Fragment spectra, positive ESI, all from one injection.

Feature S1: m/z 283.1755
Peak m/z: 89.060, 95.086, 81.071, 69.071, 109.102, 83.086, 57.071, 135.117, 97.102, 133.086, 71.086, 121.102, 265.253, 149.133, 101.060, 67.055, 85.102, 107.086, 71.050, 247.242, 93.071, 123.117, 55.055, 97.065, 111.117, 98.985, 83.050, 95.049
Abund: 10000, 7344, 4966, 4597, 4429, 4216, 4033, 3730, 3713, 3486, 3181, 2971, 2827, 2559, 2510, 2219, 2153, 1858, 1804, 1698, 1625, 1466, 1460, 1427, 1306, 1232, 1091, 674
ann: C4H9O2+, C7H11+, C6H9+, C5H9+, C8H13+, C6H11+, C4H9+, C10H15+, C7H13+, C6H13O3+, C5H11+, C9H13+, -, C11H17+, C5H9O2+, C5H7+, C6H13+, C8H11+, C4H7O+, -, C7H9+, C9H15+, C4H7+, C6H9O+, C8H15+, -, C5H7O+, C6H7O+
ID: Likely formula C12H26O7 ([M+H]+, ion C12H27O7+). Elutes at 1032 s.
Ranked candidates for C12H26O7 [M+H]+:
  Hexaethylene glycol, OCCOCCOCCOCCOCCOCCO: 29%
  not listed: 71%

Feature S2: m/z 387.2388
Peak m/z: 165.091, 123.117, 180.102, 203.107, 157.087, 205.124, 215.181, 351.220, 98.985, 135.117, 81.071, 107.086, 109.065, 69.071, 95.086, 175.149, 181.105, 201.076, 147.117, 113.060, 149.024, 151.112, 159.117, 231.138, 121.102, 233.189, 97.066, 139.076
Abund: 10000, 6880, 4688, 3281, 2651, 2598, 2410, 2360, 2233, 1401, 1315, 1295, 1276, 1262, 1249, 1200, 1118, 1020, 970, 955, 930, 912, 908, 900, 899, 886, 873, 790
ann: C10H13O2+, C9H15+, -, C13H15O2+, C8H13O3+, C13H17O2+, -, C20H31O5+ loss of 2 H2O, -, C10H15+, C6H9+, C8H11+, C7H9O+, C5H9+, C7H11+, C13H19+, -, C9H13O5+, C11H15+, C6H9O2+, C8H5O3+, C10H15O+, C12H15+, -, C9H13+, -, C6H9O+, C8H11O2+
ID: Tentative composition C20H35O7+. This ion alone may not settle the call. Elutes at 1032 s.

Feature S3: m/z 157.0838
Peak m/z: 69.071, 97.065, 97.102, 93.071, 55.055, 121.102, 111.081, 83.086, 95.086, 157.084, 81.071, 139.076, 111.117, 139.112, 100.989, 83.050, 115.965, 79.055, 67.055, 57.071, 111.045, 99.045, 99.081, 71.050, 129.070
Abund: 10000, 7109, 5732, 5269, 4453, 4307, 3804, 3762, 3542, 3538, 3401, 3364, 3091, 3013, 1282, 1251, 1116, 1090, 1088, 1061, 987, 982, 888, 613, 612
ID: Likely formula C6H14O3 ([M+Na]+, ion C6H14NaO3+). Elutes at 1033 s.

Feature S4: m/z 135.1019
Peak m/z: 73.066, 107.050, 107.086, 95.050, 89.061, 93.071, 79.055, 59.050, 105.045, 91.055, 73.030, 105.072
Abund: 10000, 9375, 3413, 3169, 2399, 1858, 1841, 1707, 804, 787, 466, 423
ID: Likely 2-(2-Ethoxyethoxy)ethanol, CCOCCOCCO (C6H14O3, [M+H]+). Elutes at 1033 s.

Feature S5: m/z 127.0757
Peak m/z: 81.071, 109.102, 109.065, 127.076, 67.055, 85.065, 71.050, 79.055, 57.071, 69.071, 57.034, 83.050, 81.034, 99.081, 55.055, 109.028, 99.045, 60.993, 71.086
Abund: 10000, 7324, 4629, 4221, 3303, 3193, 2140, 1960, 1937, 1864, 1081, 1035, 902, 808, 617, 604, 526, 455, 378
ann: C6H9+ loss of CH2O2, -, C7H9O+ loss of H2O, C7H11O2+ precursor, C5H7+ loss of C2H4O2, C5H9O+ loss of C2H2O, C4H7O+ loss of C3H4O, C6H7+ loss of CH4O2, C4H9+ loss of C3H2O2, C5H9+ loss of C2H2O2, C3H5O+ loss of C4H6O, C5H7O+ loss of C2H4O, C5H5O+ loss of C2H6O, C6H11O+ loss of CO, C4H7+ loss of C3H4O2, -, C5H7O2+ loss of C2H4, -, -
ID: Likely formula C7H10O2 ([M+H]+, ion C7H11O2+). Elutes at 1033 s.

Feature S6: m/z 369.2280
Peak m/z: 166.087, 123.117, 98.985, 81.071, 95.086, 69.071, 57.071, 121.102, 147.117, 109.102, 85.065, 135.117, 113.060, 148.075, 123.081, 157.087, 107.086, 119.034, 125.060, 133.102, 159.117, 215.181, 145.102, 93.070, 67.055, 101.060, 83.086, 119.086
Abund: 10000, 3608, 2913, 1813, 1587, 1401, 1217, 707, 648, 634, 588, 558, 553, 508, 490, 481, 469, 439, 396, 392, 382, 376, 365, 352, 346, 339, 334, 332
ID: Tentative composition C20H33O6+. A better scan would help confirm this. Much of the strong signal is not assigned to this ion. Elutes at 1034 s.

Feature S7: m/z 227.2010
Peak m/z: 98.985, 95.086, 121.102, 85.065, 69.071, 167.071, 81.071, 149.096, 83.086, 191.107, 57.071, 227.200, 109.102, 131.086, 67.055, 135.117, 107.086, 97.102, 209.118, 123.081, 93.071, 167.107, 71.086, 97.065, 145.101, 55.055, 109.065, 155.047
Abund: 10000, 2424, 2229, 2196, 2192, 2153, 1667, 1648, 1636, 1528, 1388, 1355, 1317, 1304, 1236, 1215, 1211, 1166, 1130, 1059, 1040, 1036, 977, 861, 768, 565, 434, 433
ann: -, C7H11+, C9H13+, C5H9O+, C5H9+, -, C6H9+, -, C6H11+, -, C4H9+, C14H27O2+ precursor, C8H13+, -, C5H7+, -, C8H11+, C7H13+, -, C8H11O+, C7H9+, -, C5H11+, C6H9O+, -, C4H7+, C7H9O+, -
ID: Likely formula C14H26O2 ([M+H]+, ion C14H27O2+). Likely class: Fatty Acyls. Elutes at 1035 s.

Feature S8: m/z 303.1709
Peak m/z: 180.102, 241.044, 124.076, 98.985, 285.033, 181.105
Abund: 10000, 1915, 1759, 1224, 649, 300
ann: C10H14NO2+, -, C7H10NO+, -, -, -
ID: Tentative composition C17H23N2O3+. This spectrum alone may not be enough to confirm it. Elutes at 1035 s.

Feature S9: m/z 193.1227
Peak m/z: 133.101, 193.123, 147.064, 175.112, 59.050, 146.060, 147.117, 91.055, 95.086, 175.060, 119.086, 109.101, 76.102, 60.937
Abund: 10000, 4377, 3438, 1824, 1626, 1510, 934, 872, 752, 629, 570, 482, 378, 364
ann: C10H13+ loss of C2H4O2, C12H17O2+ precursor, -, C12H15O+ loss of H2O, C3H7O+, -, C11H15+ loss of CH2O2, C7H7+, C7H11+ loss of C5H6O2, -, C9H11+ loss of C3H6O2, C8H13+ loss of C4H4O2, -, -
ID: Likely formula C12H16O2 ([M+H]+, ion C12H17O2+). Elutes at 1035 s.

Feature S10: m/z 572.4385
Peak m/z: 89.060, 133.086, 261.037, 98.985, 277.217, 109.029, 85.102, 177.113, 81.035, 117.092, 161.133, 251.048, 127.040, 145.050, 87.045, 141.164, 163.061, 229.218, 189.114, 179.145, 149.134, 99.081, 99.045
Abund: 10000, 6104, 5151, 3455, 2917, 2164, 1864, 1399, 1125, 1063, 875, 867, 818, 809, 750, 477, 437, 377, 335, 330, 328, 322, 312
ann: C4H9O2+, C6H13O3+, -, -, C18H29O2+, C6H5O2+, C6H13+, C8H17O4+, C5H5O+, C6H13O2+, C12H17+, -, C6H7O3+, C6H9O4+, C4H7O2+, C10H21+, C6H11O5+, -, -, -, -, -, -
ID: Likely formula C28H58O10 ([M+NH4]+, ion C28H62NO10+). A better scan would help confirm this. Elutes at 1036 s.
Ranked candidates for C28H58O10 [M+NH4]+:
  CCCCCCCCCCOCCOCCOCCOCCOCCOCCOCCOCCOCCO: 43%
  CC(C)CCCCCCCOCCOCCOCCOCCOCCOCCOCCOCCOCCO: 3%
  not listed: 54%

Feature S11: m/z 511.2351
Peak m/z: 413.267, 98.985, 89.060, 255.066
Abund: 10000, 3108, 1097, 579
ann: C24H38NaO4+ loss of H2O4S, -, C4H9O2+, C15H11O4+
ID: Likely formula C24H40O8S ([M+Na]+, ion C24H40NaO8S+). Elutes at 1037 s.

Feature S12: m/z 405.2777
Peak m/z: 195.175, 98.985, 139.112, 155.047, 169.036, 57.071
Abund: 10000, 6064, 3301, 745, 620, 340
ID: Tentative formulas, best first: C21H42O5P+ 0.17. Elutes at 1037 s.

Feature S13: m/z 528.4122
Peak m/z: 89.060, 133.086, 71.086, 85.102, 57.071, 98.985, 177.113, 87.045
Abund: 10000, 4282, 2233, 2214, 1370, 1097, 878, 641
ann: C4H9O2+, C6H13O3+, C5H11+, C6H13+, C4H9+, -, C8H17O4+, C4H7O2+
ID: [M+NH4]+ of C26H54O9; probably CCCCCCCCCCOCCOCCOCCOCCOCCOCCOCCOCCO or a near isomer. Elutes at 1039 s.
Ranked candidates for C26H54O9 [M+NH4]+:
  CCCCCCCCCCOCCOCCOCCOCCOCCOCCOCCOCCO: 70%
  not listed: 30%

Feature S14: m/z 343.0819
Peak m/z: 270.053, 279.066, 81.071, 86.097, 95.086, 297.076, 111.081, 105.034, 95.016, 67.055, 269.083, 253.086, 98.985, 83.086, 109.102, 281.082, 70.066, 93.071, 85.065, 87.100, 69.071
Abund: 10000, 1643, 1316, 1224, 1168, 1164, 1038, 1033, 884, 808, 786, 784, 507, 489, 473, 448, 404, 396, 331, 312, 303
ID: Losses from the precursor: CH2O2 to 297.076, CH2O2 + H2O to 279.066. Small ions: 111.081 C7H11O+, 95.086 C7H11+, 86.097 C5H12N+, 81.071 C6H9+, 67.055 C5H7+. Elutes at 1039 s.

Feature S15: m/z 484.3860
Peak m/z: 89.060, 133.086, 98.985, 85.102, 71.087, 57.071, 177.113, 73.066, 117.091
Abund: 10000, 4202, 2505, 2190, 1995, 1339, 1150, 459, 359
ann: C4H9O2+, C6H13O3+, -, C6H13+, C5H11+, C4H9+, C8H17O4+, C4H9O+, -
ID: [M+NH4]+ of C24H50O8; a weak lead is CCCCCCCCCCOCCOCCOCCOCCOCCOCCOCCO or something close to it. Elutes at 1041 s.
Ranked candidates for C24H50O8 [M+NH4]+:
  CCCCCCCCCCOCCOCCOCCOCCOCCOCCOCCO: 65%
  not listed: 35%

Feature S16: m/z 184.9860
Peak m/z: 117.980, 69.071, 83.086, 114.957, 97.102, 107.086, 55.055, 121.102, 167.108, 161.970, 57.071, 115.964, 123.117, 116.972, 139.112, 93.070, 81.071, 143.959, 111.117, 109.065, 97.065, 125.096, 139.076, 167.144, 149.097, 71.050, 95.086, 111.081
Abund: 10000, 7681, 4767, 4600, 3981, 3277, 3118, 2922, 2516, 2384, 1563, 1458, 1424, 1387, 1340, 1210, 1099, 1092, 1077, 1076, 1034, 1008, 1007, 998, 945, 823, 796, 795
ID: Unassigned. Elutes at 1041 s.

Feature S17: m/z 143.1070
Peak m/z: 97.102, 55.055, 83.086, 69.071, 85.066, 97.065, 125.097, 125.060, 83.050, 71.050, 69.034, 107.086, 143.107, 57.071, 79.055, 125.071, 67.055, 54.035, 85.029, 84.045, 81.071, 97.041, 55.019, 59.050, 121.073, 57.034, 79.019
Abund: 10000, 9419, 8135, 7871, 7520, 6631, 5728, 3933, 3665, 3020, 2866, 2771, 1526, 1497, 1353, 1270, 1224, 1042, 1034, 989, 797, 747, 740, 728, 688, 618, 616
ann: C7H13+ loss of CH2O2, C4H7+ loss of C4H8O2, C6H11+ loss of C2H4O2, C5H9+ loss of C3H6O2, C5H9O+ loss of C3H6O, C6H9O+ loss of C2H6O, C8H13O+ loss of H2O, -, C5H7O+ loss of C3H8O, C4H7O+ loss of C4H8O, C4H5O+ loss of C4H10O, C8H11+ loss of 2 H2O, C8H15O2+ precursor, C4H9+ loss of C4H6O2, C6H7+ loss of C2H8O2, -, C5H7+ loss of C3H8O2, -, C4H5O2+ loss of C4H10, -, C6H9+ loss of C2H6O2, -, C3H3O+ loss of C5H12O, C3H7O+ loss of C5H8O, -, C3H5O+ loss of C5H10O, -
ID: Likely formula C8H14O2 ([M+H]+, ion C8H15O2+). Elutes at 1044 s.

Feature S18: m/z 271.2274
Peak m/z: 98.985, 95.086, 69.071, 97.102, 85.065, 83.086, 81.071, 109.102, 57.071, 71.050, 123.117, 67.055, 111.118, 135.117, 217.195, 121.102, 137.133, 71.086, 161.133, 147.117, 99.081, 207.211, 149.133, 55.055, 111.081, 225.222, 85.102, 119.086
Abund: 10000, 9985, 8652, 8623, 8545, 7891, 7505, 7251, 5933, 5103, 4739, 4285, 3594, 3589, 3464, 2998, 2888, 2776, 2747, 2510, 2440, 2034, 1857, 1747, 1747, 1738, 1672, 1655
ann: -, C7H11+, C5H9+, C7H13+, C5H9O+, C6H11+, C6H9+, C8H13+, C4H9+, C4H7O+, C9H15+, C5H7+, C8H15+, C10H15+, C16H25+ loss of 3 H2O, C9H13+, C10H17+, C5H11+, -, C11H15+, C6H11O+, C15H27+ loss of CH2O2 + H2O, C11H17+, C4H7+, C7H11O+, C15H29O+ loss of CH2O2, C6H13+, C9H11+
ID: Ion formula C16H31O3+; adduct and structure open. Elutes at 1044 s.

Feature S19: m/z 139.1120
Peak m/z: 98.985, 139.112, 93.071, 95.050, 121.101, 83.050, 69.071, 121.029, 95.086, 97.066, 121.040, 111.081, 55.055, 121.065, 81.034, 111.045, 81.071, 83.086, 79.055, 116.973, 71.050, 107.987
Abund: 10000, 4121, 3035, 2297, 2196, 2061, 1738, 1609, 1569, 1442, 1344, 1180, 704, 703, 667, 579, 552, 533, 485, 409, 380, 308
ann: -, C9H15O+ precursor, C7H9+ loss of C2H6O, C6H7O+ loss of C3H8, C9H13+ loss of H2O, C5H7O+ loss of C4H8, C5H9+ loss of C4H6O, -, C7H11+ loss of C2H4O, C6H9O+ loss of C3H6, -, C7H11O+ loss of C2H4, C4H7+ loss of C5H8O, -, C5H5O+ loss of C4H10, -, C6H9+ loss of C3H6O, C6H11+ loss of C3H4O, C6H7+ loss of C3H8O, -, -, -
ID: Likely formula C9H14O ([M+H]+, ion C9H15O+). Elutes at 1045 s.
Ranked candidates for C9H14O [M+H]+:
  2-pentylfuran, CCCCCc1ccco1: 9%
  3-methylocta-1,4,6-trien-3-ol, C=CC(C)(O)C=CC=CC: 4%
  7-methyloct-6-en-1-yn-3-ol, C#CC(O)CCC=C(C)C: 4%
  not listed: 83%

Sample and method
Organism: Mus musculus
Acquired on: Q-Exactive
Study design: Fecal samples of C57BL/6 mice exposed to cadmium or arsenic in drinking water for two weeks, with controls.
Material: feces
Method: nanoLC Q-Exactive positive DDA
Time: 2 weeks exposure
Strain: C57BL/6
Medium: drinking water
Data set: Fecal samples of mice exposed to heavy metals
